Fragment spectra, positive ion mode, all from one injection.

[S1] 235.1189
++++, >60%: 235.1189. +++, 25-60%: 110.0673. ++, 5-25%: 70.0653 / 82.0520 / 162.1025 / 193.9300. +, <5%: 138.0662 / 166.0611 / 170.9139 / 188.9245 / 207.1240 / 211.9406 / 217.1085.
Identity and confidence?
Ion formula C11H15N4O2+; adduct and structure open. tR 86 s.

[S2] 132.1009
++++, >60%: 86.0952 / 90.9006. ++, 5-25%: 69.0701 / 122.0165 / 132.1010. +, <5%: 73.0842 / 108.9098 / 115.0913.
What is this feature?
Losses from the precursor: CH2O2 to 86.0952. Low-mass fragments fit 69.0701 C5H9+. tR 88 s.

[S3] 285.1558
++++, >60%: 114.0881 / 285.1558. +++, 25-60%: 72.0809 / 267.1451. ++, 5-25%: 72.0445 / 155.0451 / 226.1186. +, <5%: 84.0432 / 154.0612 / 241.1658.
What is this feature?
Ion C12H21N4O4+, likely [M+H]+ of C12H20N4O4; structure open. tR 91 s.
Structure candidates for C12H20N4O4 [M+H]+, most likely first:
  CC(=O)NCCCCNC(=O)CCC1NC(=O)NC1=O (in silico) 0.20
  something else 0.80
Annotated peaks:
  m/z 72.0445 C3H6NO+
  m/z 72.0809 C4H10N+
  m/z 84.0432 C4H6NO+
  m/z 154.0612 C6H8N3O2+ (C6H13NO2 lost)
  m/z 155.0451 C6H7N2O3+ (C6H14N2O lost)
  m/z 226.1186 C10H16N3O3+ (C2H5NO lost)
  m/z 241.1658 C11H21N4O2+ (CO2 lost)
  m/z 267.1451 C12H19N4O3+ (H2O lost)
  m/z 285.1558 C12H21N4O4+ precursor

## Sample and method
Species: Caenorhabditis elegans
Acquired on: Q Exactive HF
Preparation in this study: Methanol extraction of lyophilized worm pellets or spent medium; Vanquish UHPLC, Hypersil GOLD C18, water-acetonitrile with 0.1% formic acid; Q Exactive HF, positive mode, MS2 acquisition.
Genotype: cest-33 mutant
Method: positive ion mode
Material: spent medium (exo-metabolome)
Dataset: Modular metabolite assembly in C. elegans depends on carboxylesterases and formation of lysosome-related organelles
